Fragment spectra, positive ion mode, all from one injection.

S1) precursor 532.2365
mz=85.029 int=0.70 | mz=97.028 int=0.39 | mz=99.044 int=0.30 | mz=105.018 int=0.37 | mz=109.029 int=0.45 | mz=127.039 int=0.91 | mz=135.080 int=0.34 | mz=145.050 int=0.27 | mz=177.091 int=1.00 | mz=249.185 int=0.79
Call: Low-mass fragments fit 127.039 C6H7O3+, 109.029 C6H5O2+, 105.018 C3H5O4+, 85.029 C4H5O2+. Ranked ion formulas (unconfirmed): C28H38NO7S+ (score 0.27, explains 100%); C24H38NO12+ (score 0.14, explains 100%); C22H39NNaO12+ (score 0.10, explains 100%). RT 3.7 min.

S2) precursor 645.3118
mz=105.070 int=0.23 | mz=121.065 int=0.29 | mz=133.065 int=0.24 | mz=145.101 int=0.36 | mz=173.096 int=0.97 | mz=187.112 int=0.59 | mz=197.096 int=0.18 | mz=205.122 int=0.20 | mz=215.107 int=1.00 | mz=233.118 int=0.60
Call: Ranked ion formulas (unconfirmed): C31H49O14+ (score 0.77, explains 98%). If right, neutral C31H48O14, [M+H]+. If C31H49O14+: main product ions: 233.118 C14H17O3+, 215.107 C14H15O2+, 205.122 C13H17O2+, 197.096 C14H13O+, 187.112 C13H15O+, 173.096 C12H13O+, 145.101 C11H13+, 133.065 C9H9O+, 121.065 C8H9O+, 105.070 C8H9+. RT 3.7 min.

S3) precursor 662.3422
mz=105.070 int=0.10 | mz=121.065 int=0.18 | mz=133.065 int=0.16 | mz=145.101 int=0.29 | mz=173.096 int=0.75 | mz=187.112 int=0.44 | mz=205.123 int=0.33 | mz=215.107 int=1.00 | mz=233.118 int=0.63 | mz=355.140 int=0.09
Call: Low-mass fragments fit 145.101 C11H13+, 121.065 C8H9O+, 105.070 C8H9+. Ranked ion formulas (unconfirmed): C31H52NO14+ (score 0.13, explains 92%). RT 3.7 min.

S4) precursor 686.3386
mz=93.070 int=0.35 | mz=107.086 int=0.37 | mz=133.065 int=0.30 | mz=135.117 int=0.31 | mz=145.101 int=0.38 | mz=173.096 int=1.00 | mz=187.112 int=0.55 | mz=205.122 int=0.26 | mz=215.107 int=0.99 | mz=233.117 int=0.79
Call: Ranked ion formulas (unconfirmed): C33H52NO14+ (score 0.64, explains 100%). If right, neutral C33H48O14, [M+NH4]+. If C33H52NO14+: main product ions: 233.117 C14H17O3+, 215.107 C14H15O2+, 205.122 C13H17O2+, 187.112 C13H15O+, 173.096 C12H13O+, 145.101 C11H13+, 135.117 C10H15+, 133.065 C9H9O+, 107.086 C8H11+, 93.070 C7H9+. RT 3.7 min.

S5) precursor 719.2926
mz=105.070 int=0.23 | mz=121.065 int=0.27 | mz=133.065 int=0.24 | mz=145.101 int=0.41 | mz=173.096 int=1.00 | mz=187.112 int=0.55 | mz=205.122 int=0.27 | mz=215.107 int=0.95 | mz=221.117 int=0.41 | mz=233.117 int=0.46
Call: Ranked ion formulas (unconfirmed): C36H47O15+ (score 0.59, explains 100%). If right, neutral C36H46O15, [M+H]+. If C36H47O15+: fragments: 233.117 C14H17O3+, 221.117 C13H17O3+, 215.107 C14H15O2+, 205.122 C13H17O2+, 187.112 C13H15O+, 173.096 C12H13O+, 145.101 C11H13+, 133.065 C9H9O+, 121.065 C8H9O+, 105.070 C8H9+. RT 3.7 min.

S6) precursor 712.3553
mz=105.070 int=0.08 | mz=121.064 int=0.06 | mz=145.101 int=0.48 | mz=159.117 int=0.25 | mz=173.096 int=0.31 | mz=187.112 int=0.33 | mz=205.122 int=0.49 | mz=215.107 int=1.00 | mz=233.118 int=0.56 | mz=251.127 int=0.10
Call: Ranked ion formulas (unconfirmed): C35H54NO14+ (score 0.62, explains 88%). If right, neutral C35H50O14, [M+NH4]+. If C35H54NO14+: main product ions: 251.127 C14H19O4+, 233.118 C14H17O3+, 215.107 C14H15O2+, 205.122 C13H17O2+, 187.112 C13H15O+, 173.096 C12H13O+, 159.117 C12H15+, 145.101 C11H13+, 121.064 C8H9O+, 105.070 C8H9+. RT 3.8 min.

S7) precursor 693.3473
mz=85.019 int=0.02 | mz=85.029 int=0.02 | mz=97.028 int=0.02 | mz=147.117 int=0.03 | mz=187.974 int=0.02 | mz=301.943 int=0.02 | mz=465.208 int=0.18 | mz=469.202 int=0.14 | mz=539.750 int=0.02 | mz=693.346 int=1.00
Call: Low-mass fragments fit 147.117 C11H15+, 85.029 C4H5O2+. RT 4.3 min.

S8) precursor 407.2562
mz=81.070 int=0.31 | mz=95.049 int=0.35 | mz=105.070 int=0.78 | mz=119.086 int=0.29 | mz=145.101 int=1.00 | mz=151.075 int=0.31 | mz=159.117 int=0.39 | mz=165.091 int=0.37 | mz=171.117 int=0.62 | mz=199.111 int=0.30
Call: Best ion formula, uncertain: C27H35O3+. Estimated probability 0.84. RT 4.4 min.
Peaks: 81.070 C6H9+; 95.049 C6H7O+; 105.070 C8H9+; 119.086 C9H11+; 145.101 C11H13+; 151.075 C9H11O2+; 159.117 C12H15+; 165.091 C10H13O2+; 171.117 C13H15+; 199.111 C14H15O+

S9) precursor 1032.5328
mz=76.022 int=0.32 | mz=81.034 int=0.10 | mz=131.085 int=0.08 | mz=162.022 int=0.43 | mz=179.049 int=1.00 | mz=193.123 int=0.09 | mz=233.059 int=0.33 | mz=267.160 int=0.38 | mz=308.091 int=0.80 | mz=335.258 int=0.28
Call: Low-mass fragments fit 131.085 C10H11+, 81.034 C5H5O+. RT 4.9 min.

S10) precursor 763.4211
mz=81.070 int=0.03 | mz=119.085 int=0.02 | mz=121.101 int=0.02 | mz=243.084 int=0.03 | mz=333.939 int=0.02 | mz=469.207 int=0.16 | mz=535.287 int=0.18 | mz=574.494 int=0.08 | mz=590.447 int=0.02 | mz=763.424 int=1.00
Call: Best ion formula, uncertain: C39H64NaO13+. This scan alone may not settle the call. Estimated probability 0.74. RT 4.9 min.
Peaks: 81.070 C6H9+; 119.085 C9H11+; 121.101 C9H13+; 243.084 C9H16NaO6+; 535.287 C27H44NaO9+; 763.424 C39H64NaO13+ (precursor)

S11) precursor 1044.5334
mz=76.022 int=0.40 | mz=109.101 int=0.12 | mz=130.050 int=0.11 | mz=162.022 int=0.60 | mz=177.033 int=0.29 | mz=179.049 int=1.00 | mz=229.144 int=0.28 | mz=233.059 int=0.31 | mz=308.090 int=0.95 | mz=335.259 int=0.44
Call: Low-mass fragments fit 130.050 C5H8NO3+, 109.101 C8H13+. RT 4.9 min.

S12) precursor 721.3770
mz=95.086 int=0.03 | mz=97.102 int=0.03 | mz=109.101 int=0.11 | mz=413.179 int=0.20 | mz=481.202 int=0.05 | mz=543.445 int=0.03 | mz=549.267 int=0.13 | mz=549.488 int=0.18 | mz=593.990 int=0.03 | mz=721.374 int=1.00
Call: Low-mass fragments fit 109.101 C8H13+, 97.102 C7H13+, 95.086 C7H11+. RT 5.0 min.

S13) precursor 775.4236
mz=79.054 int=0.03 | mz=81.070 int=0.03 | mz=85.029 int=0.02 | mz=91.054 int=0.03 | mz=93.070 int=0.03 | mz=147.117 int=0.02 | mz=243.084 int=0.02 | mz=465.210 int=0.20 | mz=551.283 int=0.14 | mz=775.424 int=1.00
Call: Best ion formula, uncertain: C40H64NaO13+. Estimated probability 0.51. RT 5.1 min.
Peaks: 79.054 C6H7+; 81.070 C6H9+; 85.029 C4H5O2+; 91.054 C7H7+; 93.070 C7H9+; 147.117 C11H15+; 243.084 C9H16NaO6+; 465.210 C22H34NaO9+; 775.424 C40H64NaO13+ (precursor)

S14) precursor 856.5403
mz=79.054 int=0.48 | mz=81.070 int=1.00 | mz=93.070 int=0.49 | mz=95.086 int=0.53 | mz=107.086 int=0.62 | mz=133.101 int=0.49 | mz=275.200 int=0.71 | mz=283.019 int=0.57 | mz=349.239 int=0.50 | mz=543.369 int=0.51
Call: Low-mass fragments fit 133.101 C10H13+, 107.086 C8H11+, 95.086 C7H11+, 93.070 C7H9+, 81.070 C6H9+, 79.054 C6H7+. RT 5.1 min.

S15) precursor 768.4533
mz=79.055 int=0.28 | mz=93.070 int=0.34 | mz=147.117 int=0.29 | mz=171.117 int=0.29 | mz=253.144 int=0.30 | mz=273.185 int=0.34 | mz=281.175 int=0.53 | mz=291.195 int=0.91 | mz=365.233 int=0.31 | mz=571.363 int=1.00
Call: Likely formula C40H62O13 ([M+NH4]+, ion C40H66NO13+). Estimated probability 0.75. RT 5.2 min.
Peaks: 79.055 C6H7+; 93.070 C7H9+; 147.117 C11H15+; 171.117 C13H15+; 253.144 C14H21O4+; 273.185 C18H25O2+; 281.175 C16H25O4+; 291.195 C18H27O3+; 365.233 C21H33O5+; 571.363 C34H51O7+

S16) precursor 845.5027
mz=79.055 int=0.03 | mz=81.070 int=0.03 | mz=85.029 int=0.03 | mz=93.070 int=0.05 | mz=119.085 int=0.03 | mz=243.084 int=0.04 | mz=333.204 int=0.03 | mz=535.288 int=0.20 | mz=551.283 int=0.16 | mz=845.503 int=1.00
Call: Likely formula C45H74O13 ([M+Na]+, ion C45H74NaO13+). Estimated probability 0.72. RT 5.3 min.
Peaks: 79.055 C6H7+; 81.070 C6H9+; 85.029 C4H5O2+; 93.070 C7H9+; 119.085 C9H11+; 243.084 C9H16NaO6+; 845.503 C45H74NaO13+ (precursor)

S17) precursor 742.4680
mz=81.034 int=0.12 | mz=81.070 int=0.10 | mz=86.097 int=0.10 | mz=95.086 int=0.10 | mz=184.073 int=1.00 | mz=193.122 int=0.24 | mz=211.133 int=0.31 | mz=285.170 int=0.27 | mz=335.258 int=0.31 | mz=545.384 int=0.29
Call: Low-mass fragments fit 95.086 C7H11+, 86.097 C5H12N+, 81.070 C6H9+, 81.034 C5H5O+. Ranked ion formulas (unconfirmed): C46H64NO7+ (score 0.31, explains 100%); C39H69NO10P+ (score 0.18, explains 100%). RT 5.3 min.

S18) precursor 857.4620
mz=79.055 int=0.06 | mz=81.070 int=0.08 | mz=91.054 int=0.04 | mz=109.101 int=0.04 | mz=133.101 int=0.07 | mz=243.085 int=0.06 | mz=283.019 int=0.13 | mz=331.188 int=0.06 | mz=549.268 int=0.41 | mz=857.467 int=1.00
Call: Low-mass fragments fit 133.101 C10H13+, 109.101 C8H13+, 91.054 C7H7+, 81.070 C6H9+, 79.055 C6H7+. RT 5.4 min.

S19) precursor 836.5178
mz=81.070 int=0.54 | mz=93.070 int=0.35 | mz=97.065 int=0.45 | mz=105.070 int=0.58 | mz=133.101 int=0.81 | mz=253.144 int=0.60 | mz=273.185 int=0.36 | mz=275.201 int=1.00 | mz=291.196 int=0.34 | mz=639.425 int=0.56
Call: Likely formula C45H70O13 ([M+NH4]+, ion C45H74NO13+). Estimated probability 0.85. RT 5.4 min.
Peaks: 81.070 C6H9+; 93.070 C7H9+; 97.065 C6H9O+; 105.070 C8H9+; 133.101 C10H13+; 253.144 C14H21O4+; 273.185 C18H25O2+; 275.201 C18H27O2+; 291.196 C18H27O3+; 639.425 C39H59O7+

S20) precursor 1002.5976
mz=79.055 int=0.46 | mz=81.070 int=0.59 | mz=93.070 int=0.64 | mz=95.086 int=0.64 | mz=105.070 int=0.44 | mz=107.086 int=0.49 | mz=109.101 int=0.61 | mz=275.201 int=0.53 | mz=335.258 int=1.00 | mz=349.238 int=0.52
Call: Low-mass fragments fit 109.101 C8H13+, 107.086 C8H11+, 105.070 C8H9+, 95.086 C7H11+, 93.070 C7H9+, 81.070 C6H9+, 79.055 C6H7+. RT 5.4 min.

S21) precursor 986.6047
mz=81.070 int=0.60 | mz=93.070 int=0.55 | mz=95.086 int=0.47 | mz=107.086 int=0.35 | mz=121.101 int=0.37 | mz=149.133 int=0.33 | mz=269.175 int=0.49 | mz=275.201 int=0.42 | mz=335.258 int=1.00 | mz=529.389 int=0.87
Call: Low-mass fragments fit 149.133 C11H17+, 121.101 C9H13+, 107.086 C8H11+, 95.086 C7H11+, 93.070 C7H9+, 81.070 C6H9+. RT 5.5 min.

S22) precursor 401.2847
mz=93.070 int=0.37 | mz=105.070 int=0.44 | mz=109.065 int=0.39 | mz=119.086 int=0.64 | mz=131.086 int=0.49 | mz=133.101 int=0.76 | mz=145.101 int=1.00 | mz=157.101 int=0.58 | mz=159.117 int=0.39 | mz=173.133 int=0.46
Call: Ranked ion formulas (unconfirmed): C29H37O+ (score 0.88, explains 100%). If C29H37O+: main product ions: 173.133 C13H17+, 159.117 C12H15+, 157.101 C12H13+, 145.101 C11H13+, 133.101 C10H13+, 131.086 C10H11+, 119.086 C9H11+, 109.065 C7H9O+, 105.070 C8H9+, 93.070 C7H9+. RT 5.6 min.

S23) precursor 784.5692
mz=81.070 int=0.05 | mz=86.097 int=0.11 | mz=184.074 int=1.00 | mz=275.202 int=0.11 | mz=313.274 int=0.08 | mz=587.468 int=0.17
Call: Low-mass fragments fit 86.097 C5H12N+, 81.070 C6H9+. RT 6.0 min.

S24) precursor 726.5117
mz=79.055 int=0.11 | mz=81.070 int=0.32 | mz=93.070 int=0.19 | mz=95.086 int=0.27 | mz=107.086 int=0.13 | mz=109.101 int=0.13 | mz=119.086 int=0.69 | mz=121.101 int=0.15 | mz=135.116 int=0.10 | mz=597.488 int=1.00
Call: Tentatively CCC=CCC=CCC=CCCCCCCCC(=O)OC(COC(=O)CCCCCCCC=CCC=CCCCCC)COP(=O)(O)OC or a related isomer (C40H69O8P, [M+NH4]+). Class: Glycerophospholipids. Estimated probability 0.65. RT 6.6 min.
Peaks: 79.055 C6H7+; 81.070 C6H9+; 93.070 C7H9+; 95.086 C7H11+; 107.086 C8H11+; 109.101 C8H13+; 119.086 C9H11+; 121.101 C9H13+; 135.116 C10H15+
Ranked candidates for C40H69O8P [M+NH4]+: CCC=CCC=CCC=CCCCCCCCC(=O)OC(COC(=O)CCCCCCCC=CCC=CCCCCC)COP(=O)(O)OC: 0.65; CCC=CCC=CCC=CCCCCCCCCCC(=O)OC(COC(=O)CCCCCCCC=CCC=CCCC)COP(=O)(O)OC: 0.04; something else: 0.31

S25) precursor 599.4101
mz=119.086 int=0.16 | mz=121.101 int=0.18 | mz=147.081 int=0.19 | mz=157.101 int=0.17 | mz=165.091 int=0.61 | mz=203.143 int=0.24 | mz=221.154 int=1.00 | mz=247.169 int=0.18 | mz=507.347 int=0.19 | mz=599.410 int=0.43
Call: Best ion formula, uncertain: C40H55O4+. Estimated probability 0.81. RT 7.7 min.
Peaks: 119.086 C9H11+; 121.101 C9H13+; 147.081 C10H11O+; 157.101 C12H13+; 165.091 C10H13O2+; 203.143 C14H19O+; 221.154 C14H21O2+; 247.169 C16H23O2+; 507.347 C33H47O4+; 599.410 C40H55O4+ (precursor)

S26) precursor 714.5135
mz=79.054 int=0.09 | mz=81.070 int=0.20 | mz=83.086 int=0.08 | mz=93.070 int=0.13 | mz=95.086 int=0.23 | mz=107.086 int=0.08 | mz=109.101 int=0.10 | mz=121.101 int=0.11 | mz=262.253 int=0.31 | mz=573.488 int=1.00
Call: Low-mass fragments fit 121.101 C9H13+, 109.101 C8H13+, 107.086 C8H11+, 95.086 C7H11+, 93.070 C7H9+, 83.086 C6H11+, 81.070 C6H9+, 79.054 C6H7+. Ranked ion formulas (unconfirmed): C39H72NO10+ (score 0.32, explains 100%). RT 7.7 min.

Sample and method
Sample origin: Cucumis melo
Instrument: Q Exactive
Material: leaf 4
Treatment: Bacillus FZB42
Data set: bacterized plants
Repository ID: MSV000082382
